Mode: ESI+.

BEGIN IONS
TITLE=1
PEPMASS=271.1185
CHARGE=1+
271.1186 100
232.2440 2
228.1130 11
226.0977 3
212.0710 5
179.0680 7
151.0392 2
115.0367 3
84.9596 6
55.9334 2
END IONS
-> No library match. Formula: undetermined. Neutral losses: HNCO to 228.1130, CH3NO to 226.0977. RT 100 s.

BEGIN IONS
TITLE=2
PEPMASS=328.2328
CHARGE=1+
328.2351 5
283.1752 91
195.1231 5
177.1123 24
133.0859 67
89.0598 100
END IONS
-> [M+NH4]+ of C14H30O7; best candidate, uncertain: CCOCCOCCOCCOCCOCCOCCO. Confidence 0.63. RT 88 s.
Annotated peaks: 328.2351 precursor; 283.1752 C12H27O7+ (C2H7N lost); 195.1231 C8H19O5+; 177.1123 C8H17O4+; 133.0859 C6H13O3+; 89.0598 C4H9O2+
Possible structures for C14H30O7 [M+NH4]+ (probability): CCOCCOCCOCCOCCOCCOCCO 0.63; other 0.37

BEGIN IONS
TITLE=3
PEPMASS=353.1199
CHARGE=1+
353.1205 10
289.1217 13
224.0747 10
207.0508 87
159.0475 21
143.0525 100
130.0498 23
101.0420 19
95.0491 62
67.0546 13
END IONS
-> C13H25N2O5S2+; most likely C13H24N2O5S2 as [M+H]+. No structure assigned. Confidence 0.73. RT 53 s.
Annotated peaks: 353.1205 precursor; 289.1217 C12H21N2O4S+ (CH4OS lost); 224.0747 C11H14NO2S+; 207.0508 C8H15O2S2+; 159.0475 C7H11O2S+; 143.0525 C7H11OS+; 130.0498 C5H8NO3+; 101.0420 C5H9S+; 95.0491 C6H7O+; 67.0546 C5H7+

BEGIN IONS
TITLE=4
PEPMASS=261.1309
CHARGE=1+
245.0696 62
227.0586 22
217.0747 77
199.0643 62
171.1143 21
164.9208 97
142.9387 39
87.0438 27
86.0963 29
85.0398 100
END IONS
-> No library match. Formula: undetermined. Small ions: 86.0963 C5H12N+, 85.0398 C3H5N2O+. Often a marker: 86.0963 (leucine or isoleucine immonium); isomers are possible. RT 49 s.

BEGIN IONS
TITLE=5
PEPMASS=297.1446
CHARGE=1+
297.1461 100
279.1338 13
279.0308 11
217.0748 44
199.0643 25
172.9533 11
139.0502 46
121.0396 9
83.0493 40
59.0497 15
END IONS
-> C14H21N2O5+; most likely C14H20N2O5 as [M+H]+. No structure assigned. A better scan would help confirm this. Confidence 0.75. RT 42 s.
Annotated peaks: 297.1461 precursor; 279.1338 C14H19N2O4+ (H2O lost); 139.0502 C6H7N2O2+; 121.0396 C6H5N2O+; 83.0493 C5H7O+; 59.0497 C3H7O+

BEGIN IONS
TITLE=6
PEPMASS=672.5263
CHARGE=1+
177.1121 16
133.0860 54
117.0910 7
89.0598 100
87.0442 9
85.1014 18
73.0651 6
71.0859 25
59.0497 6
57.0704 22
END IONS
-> Tentatively CCCCCCCCCCCCCCOCCOCCOCCOCCOCCOCCOCCOCCOCCOCCO or a related isomer (C34H70O11, [M+NH4]+). Likely class: Organooxygen compounds. Confidence 0.59. RT 377 s.
Annotated peaks: 177.1121 C8H17O4+; 133.0860 C6H13O3+; 117.0910 C6H13O2+; 89.0598 C4H9O2+; 87.0442 C4H7O2+; 85.1014 C6H13+; 73.0651 C4H9O+; 71.0859 C5H11+; 59.0497 C3H7O+; 57.0704 C4H9+
Possible structures for C34H70O11 [M+NH4]+ (probability): CCCCCCCCCCCCCCOCCOCCOCCOCCOCCOCCOCCOCCOCCOCCO 0.59; other 0.41

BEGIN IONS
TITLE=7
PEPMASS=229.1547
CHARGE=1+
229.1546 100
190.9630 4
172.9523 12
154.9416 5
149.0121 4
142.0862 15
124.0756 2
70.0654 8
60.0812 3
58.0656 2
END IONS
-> Best ion formula, uncertain: C11H21N2O3+. Confidence 0.82. RT 22 s.
Annotated peaks: 229.1546 precursor; 142.0862 C7H12NO2+ (C4H9NO lost); 124.0756 C7H10NO+; 70.0654 C4H8N+; 60.0812 C3H10N+; 58.0656 C3H8N+
Possible structures for C11H20N2O3 [M]+ (probability): Tmap, CC(C(=O)N1CCCC1C(=O)[O-])[N+](C)(C)C 0.24; other 0.76

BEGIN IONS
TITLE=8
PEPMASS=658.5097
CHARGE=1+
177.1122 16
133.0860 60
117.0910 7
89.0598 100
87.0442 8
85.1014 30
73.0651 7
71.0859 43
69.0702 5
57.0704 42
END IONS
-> Tentatively C13-Alcohol-10-ethoxylate, CCCCCCCCCCCCCOCCOCCOCCOCCOCCOCCOCCOCCOCCOCCO or a related isomer (C33H68O11, [M+NH4]+). Confidence 0.53. RT 345 s.
Annotated peaks: 177.1122 C8H17O4+; 133.0860 C6H13O3+; 117.0910 C6H13O2+; 89.0598 C4H9O2+; 87.0442 C4H7O2+; 85.1014 C6H13+; 73.0651 C4H9O+; 71.0859 C5H11+; 69.0702 C5H9+; 57.0704 C4H9+
Possible structures for C33H68O11 [M+NH4]+ (probability): C13-Alcohol-10-ethoxylate, CCCCCCCCCCCCCOCCOCCOCCOCCOCCOCCOCCOCCOCCOCCO 0.38; CC(C)CCCCCCCCCCOCCOCCOCCOCCOCCOCCOCCOCCOCCOCCO 0.04; other 0.58

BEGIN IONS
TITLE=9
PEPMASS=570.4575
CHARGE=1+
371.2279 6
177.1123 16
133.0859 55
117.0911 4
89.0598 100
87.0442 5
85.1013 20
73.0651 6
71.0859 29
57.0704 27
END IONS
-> Tentatively CCCCCCCCCCCCCOCCOCCOCCOCCOCCOCCOCCOCCO or a related isomer (C29H60O9, [M+NH4]+). Likely class: Organooxygen compounds. Confidence 0.52. RT 363 s.
Annotated peaks: 371.2279 C16H35O9+; 177.1123 C8H17O4+; 133.0859 C6H13O3+; 117.0911 C6H13O2+; 89.0598 C4H9O2+; 87.0442 C4H7O2+; 85.1013 C6H13+; 73.0651 C4H9O+; 71.0859 C5H11+; 57.0704 C4H9+
Possible structures for C29H60O9 [M+NH4]+ (probability): CCCCCCCCCCCCCOCCOCCOCCOCCOCCOCCOCCOCCO 0.41; CC(C)CCCCCCCCCCOCCOCCOCCOCCOCCOCCOCCOCCO 0.10; other 0.49

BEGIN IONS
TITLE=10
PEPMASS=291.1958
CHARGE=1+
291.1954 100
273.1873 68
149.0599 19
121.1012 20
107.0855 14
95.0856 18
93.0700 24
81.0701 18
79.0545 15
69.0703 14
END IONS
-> Ion formula C18H27O3+; adduct and structure open. Confidence 1.00. RT 262 s.
Annotated peaks: 291.1954 precursor; 149.0599 C9H9O2+; 121.1012 C9H13+; 107.0855 C8H11+; 95.0856 C7H11+; 93.0700 C7H9+; 81.0701 C6H9+; 79.0545 C6H7+; 69.0703 C5H9+

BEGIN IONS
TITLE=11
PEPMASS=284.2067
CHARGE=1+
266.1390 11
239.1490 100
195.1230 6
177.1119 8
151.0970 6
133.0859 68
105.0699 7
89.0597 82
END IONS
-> [M+NH4]+ of C12H26O6; best candidate, uncertain: 3,6,9,12,15-Pentaoxaheptadecan-1-ol, CCOCCOCCOCCOCCOCCO. Confidence 0.54. RT 53 s.
Annotated peaks: 239.1490 C10H23O6+ (C2H7N lost); 195.1230 C8H19O5+ (C4H11NO lost); 151.0970 C6H15O4+; 133.0859 C6H13O3+; 105.0699 C8H9+; 89.0597 C4H9O2+
Possible structures for C12H26O6 [M+NH4]+ (probability): 3,6,9,12,15-Pentaoxaheptadecan-1-ol, CCOCCOCCOCCOCCOCCO 0.54; other 0.46

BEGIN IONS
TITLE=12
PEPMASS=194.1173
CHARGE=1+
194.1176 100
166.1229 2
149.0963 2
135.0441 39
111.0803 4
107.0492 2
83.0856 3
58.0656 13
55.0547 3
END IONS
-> Tentatively (4-carboxyphenyl)methyl-trimethylazanium, C[N+](C)(C)Cc1ccc(C(=O)O)cc1 or a related isomer (C11H16NO2, [M]+). Confidence 0.52. RT 71 s.
Annotated peaks: 194.1176 precursor; 166.1229 C10H16NO+ (CO lost); 149.0963 C10H13O+ (CH3NO lost); 135.0441 C8H7O2+ (C3H9N lost); 111.0803 C7H11O+ (C4H5NO lost); 107.0492 C7H7O+ (C4H9NO lost); 83.0856 C6H11+; 58.0656 C3H8N+; 55.0547 C4H7+
Possible structures for C11H16NO2 [M]+ (probability): (4-carboxyphenyl)methyl-trimethylazanium, C[N+](C)(C)Cc1ccc(C(=O)O)cc1 0.50; (3-carboxyphenyl)methyl-trimethylazanium, C[N+](C)(C)Cc1cccc(C(=O)O)c1 0.06; other 0.44

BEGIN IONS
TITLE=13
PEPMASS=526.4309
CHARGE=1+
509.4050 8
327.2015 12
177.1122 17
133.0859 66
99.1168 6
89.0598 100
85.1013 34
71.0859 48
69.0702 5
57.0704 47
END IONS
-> Tentatively CCCCCCCCCCCCCOCCOCCOCCOCCOCCOCCOCCO or a related isomer (C27H56O8, [M+NH4]+). Likely class: Organooxygen compounds. Confidence 0.69. RT 347 s.
Annotated peaks: 509.4050 C27H57O8+ (NH3 lost); 327.2015 C14H31O8+; 99.1168 C7H15+; 85.1013 C6H13+; 71.0859 C5H11+; 69.0702 C5H9+; 57.0704 C4H9+
Possible structures for C27H56O8 [M+NH4]+ (probability): CCCCCCCCCCCCCOCCOCCOCCOCCOCCOCCOCCO 0.69; CC(C)CCCCCCCCCCOCCOCCOCCOCCOCCOCCOCCO 0.04; other 0.27

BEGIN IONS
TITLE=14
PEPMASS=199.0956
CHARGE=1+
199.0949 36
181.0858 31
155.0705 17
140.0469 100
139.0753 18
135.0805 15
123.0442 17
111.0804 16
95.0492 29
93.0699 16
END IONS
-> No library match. Formula: undetermined. Neutral losses: H2O to 181.0858, C2H4O2 to 139.0753, CH2O2 + H2O to 135.0805. Small ions: 155.0705 C8H11O3+, 135.0805 C9H11O+, 123.0442 C7H7O2+, 111.0804 C7H11O+, 95.0492 C6H7O+, 93.0699 C7H9+. RT 83 s.

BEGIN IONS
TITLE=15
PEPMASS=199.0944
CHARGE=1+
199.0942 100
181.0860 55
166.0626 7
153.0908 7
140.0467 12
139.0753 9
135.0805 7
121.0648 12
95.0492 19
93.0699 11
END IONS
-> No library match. Formula: undetermined. RT 63 s.

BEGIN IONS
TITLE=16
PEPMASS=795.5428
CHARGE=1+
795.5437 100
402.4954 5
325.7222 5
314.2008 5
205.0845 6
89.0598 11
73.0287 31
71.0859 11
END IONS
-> C39H80NaO14+; most likely C39H80O14 as [M+Na]+. No structure assigned. This ion alone may not settle the call. Confidence 0.71. RT 356 s.
Annotated peaks: 795.5437 precursor; 89.0598 C4H9O2+; 73.0287 C3H5O2+; 71.0859 C5H11+

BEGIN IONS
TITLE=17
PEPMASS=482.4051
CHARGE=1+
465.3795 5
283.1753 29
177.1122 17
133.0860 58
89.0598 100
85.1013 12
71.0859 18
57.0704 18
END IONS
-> C25H56NO7+; most likely C25H52O7 as [M+NH4]+. No structure assigned. Confidence 0.90. RT 367 s.
Annotated peaks: 465.3795 C25H53O7+ (NH3 lost); 283.1753 C12H27O7+; 85.1013 C6H13+; 71.0859 C5H11+; 57.0704 C4H9+
Possible structures for C25H52O7 [M+NH4]+ (probability): CCCCCCCCCCCCCOCCOCCOCCOCCOCCOCCO 0.28; CCCCCCCCCCCC(C)OCCOCCOCCOCCOCCOCCO (in silico) 0.06; other 0.66

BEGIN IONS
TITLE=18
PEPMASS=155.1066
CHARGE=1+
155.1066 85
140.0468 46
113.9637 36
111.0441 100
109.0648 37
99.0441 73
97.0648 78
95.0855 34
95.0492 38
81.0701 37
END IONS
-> C9H15O2+; most likely C9H14O2 as [M+H]+. No structure assigned. Confidence 0.85. RT 64 s.
Annotated peaks: 155.1066 precursor; 111.0441 C6H7O2+ (C3H8 lost); 109.0648 C7H9O+ (C2H6O lost); 99.0441 C5H7O2+ (C4H8 lost); 97.0648 C6H9O+ (C3H6O lost); 95.0855 C7H11+ (C2H4O2 lost); 95.0492 C6H7O+ (C3H8O lost); 81.0701 C6H9+ (C3H6O2 lost)

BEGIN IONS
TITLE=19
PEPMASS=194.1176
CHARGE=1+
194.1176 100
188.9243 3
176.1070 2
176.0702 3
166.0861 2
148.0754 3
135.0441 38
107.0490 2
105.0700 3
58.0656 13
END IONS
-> Tentatively (4-carboxyphenyl)methyl-trimethylazanium, C[N+](C)(C)Cc1ccc(C(=O)O)cc1 or a related isomer (C11H16NO2, [M]+). Confidence 0.51. RT 39 s.
Annotated peaks: 194.1176 precursor; 176.1070 C11H14NO+ (H2O lost); 166.0861 C9H12NO2+ (C2H4 lost); 148.0754 C9H10NO+ (C2H6O lost); 135.0441 C8H7O2+ (C3H9N lost); 107.0490 C7H7O+ (C4H9NO lost); 105.0700 C8H9+ (C3H7NO2 lost); 58.0656 C3H8N+
Possible structures for C11H16NO2 [M]+ (probability): (4-carboxyphenyl)methyl-trimethylazanium, C[N+](C)(C)Cc1ccc(C(=O)O)cc1 0.49; (3-carboxyphenyl)methyl-trimethylazanium, C[N+](C)(C)Cc1cccc(C(=O)O)c1 0.06; other 0.45

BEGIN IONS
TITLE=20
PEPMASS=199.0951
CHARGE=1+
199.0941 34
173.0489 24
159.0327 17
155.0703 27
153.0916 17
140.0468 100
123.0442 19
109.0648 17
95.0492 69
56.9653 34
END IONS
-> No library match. Formula: undetermined. Small ions: 155.0703 C8H11O3+, 153.0916 C9H13O2+, 123.0442 C7H7O2+, 109.0648 C7H9O+, 95.0492 C6H7O+. RT 47 s.

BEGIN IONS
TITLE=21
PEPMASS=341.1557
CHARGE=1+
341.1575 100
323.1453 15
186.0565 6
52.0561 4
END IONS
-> Best ion formula, uncertain: C12H25N2O9+. Confidence 0.64. RT 78 s.
Annotated peaks: 341.1575 precursor; 323.1453 C12H23N2O8+ (H2O lost)
Possible structures for C12H24N2O9 [M+H]+ (probability): lactosediamine, NC(C=O)C(O)C(OC1OC(CO)C(O)C(O)C1N)C(O)CO 0.47; other 0.53

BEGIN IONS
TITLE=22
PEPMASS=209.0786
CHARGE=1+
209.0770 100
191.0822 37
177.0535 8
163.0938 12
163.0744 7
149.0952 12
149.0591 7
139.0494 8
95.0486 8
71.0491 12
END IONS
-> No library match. Formula: undetermined. Neutral losses: CH4O to 177.0535. Small ions: 71.0491 C4H7O+. RT 38 s.

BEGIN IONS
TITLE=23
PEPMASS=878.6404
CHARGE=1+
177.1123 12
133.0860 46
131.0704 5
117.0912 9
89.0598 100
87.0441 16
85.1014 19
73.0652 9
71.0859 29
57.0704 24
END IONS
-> Tentatively CCCCCCCCCCCCCOCCOCCOCCOCCOCCOCCOCCOCCOCCOCCOCCOCCOCCOCCOCCO or a related isomer (C43H88O16, [M+NH4]+). Confidence 0.51. RT 362 s.
Annotated peaks: 177.1123 C8H17O4+; 133.0860 C6H13O3+; 131.0704 C6H11O3+; 117.0912 C6H13O2+; 89.0598 C4H9O2+; 87.0441 C4H7O2+; 85.1014 C6H13+; 73.0652 C4H9O+; 71.0859 C5H11+; 57.0704 C4H9+
Possible structures for C43H88O16 [M+NH4]+ (probability): CCCCCCCCCCCCCOCCOCCOCCOCCOCCOCCOCCOCCOCCOCCOCCOCCOCCOCCOCCO 0.28; CC(C)CCCCCCCCCCOCCOCCOCCOCCOCCOCCOCCOCCOCCOCCOCCOCCOCCOCCOCCO 0.07; other 0.65

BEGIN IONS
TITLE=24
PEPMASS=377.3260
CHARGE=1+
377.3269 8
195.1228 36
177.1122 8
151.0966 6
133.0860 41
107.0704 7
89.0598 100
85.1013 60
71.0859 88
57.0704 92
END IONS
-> Tentatively 2-[2-[2-(2-tridecoxyethoxy)ethoxy]ethoxy]ethanol, CCCCCCCCCCCCCOCCOCCOCCOCCO or a related isomer (C21H44O5, [M+H]+). Likely class: Organooxygen compounds. Confidence 0.58. RT 348 s.
Annotated peaks: 377.3269 precursor; 195.1228 C8H19O5+; 151.0966 C6H15O4+; 107.0704 C4H11O3+; 85.1013 C6H13+; 71.0859 C5H11+; 57.0704 C4H9+
Possible structures for C21H44O5 [M+H]+ (probability): 2-[2-[2-(2-tridecoxyethoxy)ethoxy]ethoxy]ethanol, CCCCCCCCCCCCCOCCOCCOCCOCCO 0.58; other 0.42

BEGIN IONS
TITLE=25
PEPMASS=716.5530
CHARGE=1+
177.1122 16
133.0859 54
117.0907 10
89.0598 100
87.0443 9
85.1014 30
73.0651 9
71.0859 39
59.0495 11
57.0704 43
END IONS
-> Tentatively CCCCCCCCCCCCCCOCCOCCOCCOCCOCCOCCOCCOCCOCCOCCOCCO or a related isomer (C36H74O12, [M+NH4]+). Likely class: Organooxygen compounds. Confidence 0.55. RT 373 s.
Annotated peaks: 177.1122 C8H17O4+; 133.0859 C6H13O3+; 117.0907 C6H13O2+; 89.0598 C4H9O2+; 87.0443 C4H7O2+; 85.1014 C6H13+; 73.0651 C4H9O+; 71.0859 C5H11+; 59.0495 C3H7O+; 57.0704 C4H9+
Possible structures for C36H74O12 [M+NH4]+ (probability): CCCCCCCCCCCCCCOCCOCCOCCOCCOCCOCCOCCOCCOCCOCCOCCO 0.55; other 0.45

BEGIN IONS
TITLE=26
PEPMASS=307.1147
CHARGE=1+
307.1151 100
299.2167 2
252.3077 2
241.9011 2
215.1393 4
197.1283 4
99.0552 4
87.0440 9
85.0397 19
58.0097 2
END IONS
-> Best ion formula, uncertain: C14H20NaO6+. A better scan would help confirm this. RT 121 s.

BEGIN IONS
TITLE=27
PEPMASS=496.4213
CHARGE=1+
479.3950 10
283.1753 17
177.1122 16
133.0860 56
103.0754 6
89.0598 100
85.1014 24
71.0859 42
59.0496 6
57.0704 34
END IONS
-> Tentatively 3,6,9,12,15,18-Hexaoxadotriacontan-1-ol, CCCCCCCCCCCCCCOCCOCCOCCOCCOCCOCCO or a related isomer (C26H54O7, [M+NH4]+). Likely class: Organooxygen compounds. Confidence 0.58. RT 377 s.
Annotated peaks: 479.3950 C26H55O7+ (NH3 lost); 283.1753 C12H27O7+; 103.0754 C5H11O2+; 85.1014 C6H13+; 71.0859 C5H11+; 59.0496 C3H7O+; 57.0704 C4H9+
Possible structures for C26H54O7 [M+NH4]+ (probability): 3,6,9,12,15,18-Hexaoxadotriacontan-1-ol, CCCCCCCCCCCCCCOCCOCCOCCOCCOCCOCCO 0.58; other 0.42

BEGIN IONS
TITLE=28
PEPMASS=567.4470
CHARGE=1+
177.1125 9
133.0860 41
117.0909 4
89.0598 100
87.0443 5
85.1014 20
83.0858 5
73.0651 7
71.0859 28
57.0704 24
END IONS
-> Tentatively CCCCCCCCCCCCCCOCCOCCOCCOCCOCCOCCOCCOCCO or a related isomer (C30H62O9, [M+H]+). Confidence 0.52. RT 384 s.
Annotated peaks: 177.1125 C8H17O4+; 133.0860 C6H13O3+; 117.0909 C6H13O2+; 89.0598 C4H9O2+; 87.0443 C4H7O2+; 85.1014 C6H13+; 83.0858 C6H11+; 73.0651 C4H9O+; 71.0859 C5H11+; 57.0704 C4H9+
Possible structures for C30H62O9 [M+H]+ (probability): CCCCCCCCCCCCCCOCCOCCOCCOCCOCCOCCOCCOCCO 0.52; other 0.48

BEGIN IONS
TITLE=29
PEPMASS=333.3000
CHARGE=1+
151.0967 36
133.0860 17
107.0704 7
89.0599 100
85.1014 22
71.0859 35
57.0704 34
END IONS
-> Tentatively 2-[2-(2-tridecoxyethoxy)ethoxy]ethanol, CCCCCCCCCCCCCOCCOCCOCCO or a related isomer (C19H40O4, [M+H]+). Confidence 0.65. RT 367 s.
Annotated peaks: 151.0967 C6H15O4+; 107.0704 C4H11O3+; 85.1014 C6H13+; 71.0859 C5H11+; 57.0704 C4H9+
Possible structures for C19H40O4 [M+H]+ (probability): 2-[2-(2-tridecoxyethoxy)ethoxy]ethanol, CCCCCCCCCCCCCOCCOCCOCCO 0.65; 2-[2-[2-(11-methyldodecoxy)ethoxy]ethoxy]ethanol, CC(C)CCCCCCCCCCOCCOCCOCCO 0.04; other 0.31

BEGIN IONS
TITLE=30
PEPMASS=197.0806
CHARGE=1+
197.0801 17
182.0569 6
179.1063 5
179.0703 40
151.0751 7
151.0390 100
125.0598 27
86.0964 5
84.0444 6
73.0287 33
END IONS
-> [M+H]+ of C10H12O4; best candidate, uncertain: beta-Hydroxypropiovanillone, COc1cc(C(=O)CCO)ccc1O. Confidence 0.56. RT 107 s.
Annotated peaks: 197.0801 precursor; 179.0703 C10H11O3+ (H2O lost); 151.0751 C9H11O2+ (CH2O2 lost); 151.0390 C8H7O3+ (C2H6O lost); 125.0598 C7H9O2+ (C3H4O2 lost); 73.0287 C3H5O2+
Possible structures for C10H12O4 [M+H]+ (probability): beta-Hydroxypropiovanillone, COc1cc(C(=O)CCO)ccc1O 0.56; 3-hydroxy-1-(3-hydroxy-4-methoxyphenyl)propan-1-one, COc1ccc(C(=O)CCO)cc1O 0.03; other 0.41

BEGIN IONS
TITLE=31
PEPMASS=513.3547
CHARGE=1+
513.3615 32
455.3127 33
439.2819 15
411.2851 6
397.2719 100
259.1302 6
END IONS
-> Best ion formula, uncertain: C30H50NaO5+. Confidence 0.60. RT 385 s.
Annotated peaks: 513.3615 precursor; 455.3127 C27H44NaO4+ (C3H6O lost); 439.2819 C26H40NaO4+ (C4H10O lost); 397.2719 C24H38NaO3+; 259.1302 C14H20NaO3+

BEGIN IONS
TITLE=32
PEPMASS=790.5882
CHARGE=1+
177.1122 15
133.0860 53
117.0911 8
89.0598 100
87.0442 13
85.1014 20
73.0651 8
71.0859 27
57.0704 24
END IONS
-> C39H84NO14+; most likely C39H80O14 as [M+NH4]+. No structure assigned. Confidence 0.90. RT 360 s.
Annotated peaks: 177.1122 C8H17O4+; 133.0860 C6H13O3+; 117.0911 C6H13O2+; 89.0598 C4H9O2+; 87.0442 C4H7O2+; 85.1014 C6H13+; 73.0651 C4H9O+; 71.0859 C5H11+; 57.0704 C4H9+
Possible structures for C39H80O14 [M+NH4]+ (probability): CCCCCCCCCCCCCOCCOCCOCCOCCOCCOCCOCCOCCOCCOCCOCCOCCOCCO 0.26; CC(C)CCCCCCCCCCOCCOCCOCCOCCOCCOCCOCCOCCOCCOCCOCCOCCOCCO 0.05; other 0.69

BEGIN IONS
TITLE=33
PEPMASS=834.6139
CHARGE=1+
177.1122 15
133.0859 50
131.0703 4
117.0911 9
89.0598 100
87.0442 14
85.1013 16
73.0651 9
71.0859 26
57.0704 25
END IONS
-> C41H88NO15+; most likely C41H84O15 as [M+NH4]+. No structure assigned. Confidence 0.83. RT 359 s.
Annotated peaks: 177.1122 C8H17O4+; 133.0859 C6H13O3+; 131.0703 C6H11O3+; 117.0911 C6H13O2+; 89.0598 C4H9O2+; 87.0442 C4H7O2+; 85.1013 C6H13+; 73.0651 C4H9O+; 71.0859 C5H11+; 57.0704 C4H9+
Possible structures for C41H84O15 [M+NH4]+ (probability): CCCCCCCCCCCCCOCCOCCOCCOCCOCCOCCOCCOCCOCCOCCOCCOCCOCCOCCO 0.28; CC(C)CCCCCCCCCCOCCOCCOCCOCCOCCOCCOCCOCCOCCOCCOCCOCCOCCOCCO 0.06; other 0.66

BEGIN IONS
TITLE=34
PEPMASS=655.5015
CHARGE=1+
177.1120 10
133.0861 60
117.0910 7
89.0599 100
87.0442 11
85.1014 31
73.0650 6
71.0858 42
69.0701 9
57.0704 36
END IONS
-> Tentatively CCCCCCCCCCCCCCOCCOCCOCCOCCOCCOCCOCCOCCOCCOCCO or a related isomer (C34H70O11, [M+H]+). Likely class: Organooxygen compounds. Confidence 0.68. RT 367 s.
Annotated peaks: 177.1120 C8H17O4+; 133.0861 C6H13O3+; 117.0910 C6H13O2+; 89.0599 C4H9O2+; 87.0442 C4H7O2+; 85.1014 C6H13+; 73.0650 C4H9O+; 71.0858 C5H11+; 69.0701 C5H9+; 57.0704 C4H9+
Possible structures for C34H70O11 [M+H]+ (probability): CCCCCCCCCCCCCCOCCOCCOCCOCCOCCOCCOCCOCCOCCOCCO 0.68; other 0.32

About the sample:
Sample origin: Homo sapiens
MS platform: Q Exactive
Study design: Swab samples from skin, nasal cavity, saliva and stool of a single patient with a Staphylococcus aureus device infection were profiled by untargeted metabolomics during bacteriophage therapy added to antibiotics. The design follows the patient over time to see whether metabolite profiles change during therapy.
Time: day 16
Clinical group: Staphylococcus aureus device infection
Material: skin swab
Method: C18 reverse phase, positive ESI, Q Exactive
Treatment: bacteriophage therapy with antibiotics
Extract: ethanol-water (1:1)
Project: Bacteriophage
MassIVE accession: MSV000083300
